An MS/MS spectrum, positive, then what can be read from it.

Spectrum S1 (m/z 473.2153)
95.086 (1), 109.101 (1, C8H13+), 123.005 (1), 123.042 (3, C5H8NaO2+), 197.079 (1, C8H14NaO4+), 200.952 (7), 209.078 (1), 229.158 (2, C16H21O+), 257.154 (4, C17H21O2+), 275.165 (3, C17H23O3+ (C7H11NaO5 lost)), 285.149 (2, C18H21O3+ (C6H13NaO5 lost)), 299.163 (1), 303.160 (9, C18H23O4+ (C6H11NaO4 lost)), 321.170 (12, C18H25O5+ (C6H9NaO3 lost)), 343.153 (2, C18H24NaO5+ (C6H10O3 lost)), 359.186 (1), 399.178 (30, C21H28NaO6+ (C3H6O2 lost)), 473.215 (100, C24H34NaO8+ (precursor))
ID: Ion C24H34NaO8+, likely [M+Na]+ of C24H34O8; structure open. (p = 0.75). It comes off at 639 s.

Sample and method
Organism listed for the study: Coral
MS platform: Q Exactive
Project: Coral Organelles
Keywords: Coral, non-targted metabolomics
